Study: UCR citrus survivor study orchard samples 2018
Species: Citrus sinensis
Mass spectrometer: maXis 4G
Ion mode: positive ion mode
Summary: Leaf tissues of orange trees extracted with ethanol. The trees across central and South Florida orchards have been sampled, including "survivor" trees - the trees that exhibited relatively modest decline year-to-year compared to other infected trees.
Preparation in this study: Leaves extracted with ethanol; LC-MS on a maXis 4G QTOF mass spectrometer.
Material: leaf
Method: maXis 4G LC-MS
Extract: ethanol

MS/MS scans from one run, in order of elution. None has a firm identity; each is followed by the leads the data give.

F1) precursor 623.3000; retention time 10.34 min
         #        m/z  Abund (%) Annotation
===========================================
         1    189.055         22 C11H9O3+
         2    215.035         18 C12H7O4+
         3    215.069         11 C13H11O3+
         4    216.035          4
         5    217.121          5 C14H17O2+
         6    227.070          7 C14H11O3+
         7    239.070          9 C15H11O3+
         8    243.102         60 C15H15O3+
         9    244.104         17
        10    257.080         79 C15H13O4+
        11    258.086         17
        12    313.145        100 C19H21O4+
        13    314.150         21
        14    381.210         12
        15    499.168          9
        16    555.247          9
        17    556.242          5
        18    621.380          5
Result: Ion formula probably C39H43O7+. (p = 0.79)

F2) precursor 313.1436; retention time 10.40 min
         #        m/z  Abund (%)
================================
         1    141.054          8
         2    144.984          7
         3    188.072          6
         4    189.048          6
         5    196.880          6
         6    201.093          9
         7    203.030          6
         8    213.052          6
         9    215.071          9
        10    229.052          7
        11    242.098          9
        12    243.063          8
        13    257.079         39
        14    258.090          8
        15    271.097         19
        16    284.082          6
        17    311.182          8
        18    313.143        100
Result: Ion formula C19H21O4+; adduct and structure open. Possibly formed in the source.

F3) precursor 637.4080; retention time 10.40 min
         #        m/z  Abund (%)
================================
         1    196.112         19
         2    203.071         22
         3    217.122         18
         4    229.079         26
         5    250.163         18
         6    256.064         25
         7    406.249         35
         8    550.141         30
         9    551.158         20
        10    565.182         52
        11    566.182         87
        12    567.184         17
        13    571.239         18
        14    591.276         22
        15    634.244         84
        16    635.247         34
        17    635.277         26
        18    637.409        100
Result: Ion formula probably C37H58NaO7+. A better scan would help confirm this. Some main peaks are unassigned, so the spectrum may be mixed.

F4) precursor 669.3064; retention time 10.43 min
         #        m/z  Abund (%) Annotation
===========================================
         1     99.044         19  C5H7O2+
         2    231.066         27 C13H11O4+
         3    243.065         32 C14H11O4+
         4    255.065         37 C15H11O4+
         5    257.080         88 C15H13O4+
         6    258.084         20
         7    301.107         18 C17H17O5+
         8    311.128         34 C19H19O4+
         9    313.143         83 C19H21O4+
        10    314.147         21
        11    345.243         35 C22H33O3+
        12    357.170         39 C21H25O5+
        13    555.202        100 C33H31O8+
        14    556.205         32
        15    567.205         39
        16    568.206         17
        17    623.268         12
        18    669.307         20 C40H45O9+ (precursor)
Result: Ion formula probably C40H45O9+. (p = 0.63)

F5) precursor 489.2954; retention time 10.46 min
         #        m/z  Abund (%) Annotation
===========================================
         1    148.997          5
         2    167.004          3
         3    213.055          4 C13H9O3+
         4    223.039          4
         5    229.049          6 C13H9O4+
         6    229.085          3 C14H13O3+
         7    230.102          3 C10H16NO5+
         8    243.073          3 C10H13NO6+•
         9    259.096         28 C15H15O4+
        10    260.102          9
        11    265.093          4 C13H15NO5+•
        12    327.127          5
        13    341.311          6
        14    367.324          3
        15    381.292          3 C25H37N2O+
        16    470.269          4
        17    487.274          8
        18    489.295        100 C27H41N2O6+ (precursor)
Result: Ion formula probably C27H41N2O6+. A better scan would help confirm this. (p = 0.74)

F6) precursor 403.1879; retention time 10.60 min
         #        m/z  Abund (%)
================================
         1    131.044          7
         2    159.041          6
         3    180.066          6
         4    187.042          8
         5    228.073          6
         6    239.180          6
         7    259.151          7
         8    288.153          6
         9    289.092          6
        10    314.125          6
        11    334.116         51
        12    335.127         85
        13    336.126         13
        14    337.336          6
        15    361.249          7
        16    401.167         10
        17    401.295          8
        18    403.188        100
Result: C24H28NaO4+; most likely C24H28O4 as [M+Na]+. No structure assigned.

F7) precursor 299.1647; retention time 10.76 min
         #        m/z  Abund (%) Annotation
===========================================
         1    107.087          6
         2    117.067          5
         3    147.044          9  C9H7O2+
         4    154.084          7
         5    160.979          6
         6    163.038          5  C9H7O3+
         7    175.039        100 C10H7O3+
         8    176.044         15
         9    187.003          6
        10    187.036         10
        11    213.054         30 C13H9O3+ (loss of C6H14)
        12    228.081          5
        13    231.102         50 C14H15O3+ (loss of C5H8)
        14    232.108         10
        15    243.100          8
        16    284.303          6
        17    286.020          6
        18    299.169         10
Result: C19H23O3+; most likely C19H22O3 as [M+H]+. No structure assigned. (p = 0.86).
Structure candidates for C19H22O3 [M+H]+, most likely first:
- 8-(3',3'-dimethylallyl)-7-(3',3'-dimethylallyloxy)coumarin, CC(C)=CCOc1ccc2ccc(=O)oc2c1CC=C(C)C 34%
- 7-(3-methylbut-2-enoxy)-6-(3-methylbut-2-enyl)chromen-2-one, CC(C)=CCOc1cc2oc(=O)ccc2cc1CC=C(C)C 7%
- none of these 59%

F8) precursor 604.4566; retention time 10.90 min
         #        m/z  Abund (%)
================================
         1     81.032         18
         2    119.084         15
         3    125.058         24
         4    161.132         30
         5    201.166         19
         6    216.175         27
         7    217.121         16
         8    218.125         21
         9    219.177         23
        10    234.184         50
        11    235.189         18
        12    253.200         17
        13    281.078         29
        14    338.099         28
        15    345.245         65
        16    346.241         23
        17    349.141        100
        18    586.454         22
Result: Small ions: 161.132 C12H17+. Formula: undetermined. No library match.

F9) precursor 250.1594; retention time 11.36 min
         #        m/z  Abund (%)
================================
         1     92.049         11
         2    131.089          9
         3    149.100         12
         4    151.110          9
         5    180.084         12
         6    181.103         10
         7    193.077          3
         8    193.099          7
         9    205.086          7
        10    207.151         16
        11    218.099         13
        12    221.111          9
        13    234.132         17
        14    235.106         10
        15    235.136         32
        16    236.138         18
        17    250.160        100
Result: Ion formula probably C18H20N+.

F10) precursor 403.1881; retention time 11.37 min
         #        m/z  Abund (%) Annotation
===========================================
         1    101.061          7
         2    135.043          6  C8H7O2+
         3    174.124          7
         4    179.069          7 C10H11O3+
         5    181.092          8
         6    203.181          7
         7    243.177          7
         8    243.984          7
         9    250.159          7
        10    328.946          7
        11    334.117         64 C19H19NaO4+•
        12    334.984          9
        13    335.126        100 C19H20NaO4+ (loss of C5H8)
        14    336.126         23
        15    352.793          7
        16    394.737          7
        17    401.213          8
        18    403.188         96 C24H28NaO4+ (precursor)
Result: Ion formula probably C24H28NaO4+. (p = 0.58)

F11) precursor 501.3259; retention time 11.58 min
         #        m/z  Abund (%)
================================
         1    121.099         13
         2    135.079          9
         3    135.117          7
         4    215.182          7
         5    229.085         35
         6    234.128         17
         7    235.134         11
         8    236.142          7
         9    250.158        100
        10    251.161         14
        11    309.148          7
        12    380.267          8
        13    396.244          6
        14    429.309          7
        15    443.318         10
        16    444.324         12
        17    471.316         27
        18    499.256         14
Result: Losses from the precursor: CH2O to 471.316. Small ions: 135.117 C10H15+. Formula: undetermined. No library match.

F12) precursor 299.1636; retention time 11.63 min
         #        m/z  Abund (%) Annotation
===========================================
         1    127.045          8
         2    127.115          7
         3    128.062          6
         4    175.039        100 C10H7O3+
         5    176.040          8
         6    185.057         14
         7    189.051          6
         8    213.056         55
         9    214.062          7
        10    226.216          6
        11    228.078         18 C14H12O3+•
        12    231.060          6
        13    231.102         62 C14H15O3+ (loss of C5H8)
        14    232.107         11
        15    286.019         13
        16    287.016          7
        17    287.070          7
        18    290.006          7
Result: C19H23O3+; most likely C19H22O3 as [M+H]+. No structure assigned. (p = 0.71).
Structure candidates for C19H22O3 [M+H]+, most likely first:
- 8-(3',3'-dimethylallyl)-7-(3',3'-dimethylallyloxy)coumarin, CC(C)=CCOc1ccc2ccc(=O)oc2c1CC=C(C)C 9%
- 7-(3-methylbut-1-enoxy)-8-(3-methylbut-1-enyl)chromen-2-one, CC(C)C=COc1ccc2ccc(=O)oc2c1C=CC(C)C 4%
- none of these 87%

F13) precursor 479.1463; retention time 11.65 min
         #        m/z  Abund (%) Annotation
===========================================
         1    155.008          9
         2    177.128          7 C12H17O+
         3    183.040          9
         4    215.036          8
         5    215.180          6
         6    218.053          8
         7    251.069        100 C14H12NaO3+
         8    252.075         10
         9    258.088         13 C15H14O4+•
        10    269.073         10
        11    271.094          7 C14H16NaO4+
        12    276.136          7
        13    309.178         10
        14    313.146         10
        15    314.147         12
        16    355.313          9
        17    405.305          6
        18    461.377         10
Result: Ion formula C28H24NaO6+; adduct and structure open. A better scan would help confirm this. (p = 0.97)

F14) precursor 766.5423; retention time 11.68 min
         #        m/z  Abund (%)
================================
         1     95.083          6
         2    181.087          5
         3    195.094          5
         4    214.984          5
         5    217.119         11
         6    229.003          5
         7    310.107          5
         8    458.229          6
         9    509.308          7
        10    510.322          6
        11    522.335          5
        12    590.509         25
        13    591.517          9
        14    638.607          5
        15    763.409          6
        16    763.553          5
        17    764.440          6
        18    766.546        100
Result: Ion formula probably C41H77NNaO10+. Another ion of the same compound would help confirm this.

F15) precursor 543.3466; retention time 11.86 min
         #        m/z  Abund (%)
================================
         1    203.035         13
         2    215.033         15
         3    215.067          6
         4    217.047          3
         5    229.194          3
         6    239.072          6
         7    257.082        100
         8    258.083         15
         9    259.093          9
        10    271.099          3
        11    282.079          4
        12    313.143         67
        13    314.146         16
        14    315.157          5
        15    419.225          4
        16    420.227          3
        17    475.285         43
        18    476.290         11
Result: Losses from the precursor: C5H8 to 475.285. Candidate ion formulas, none certain: C28H51N2O6S+ (95% of fragment height). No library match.
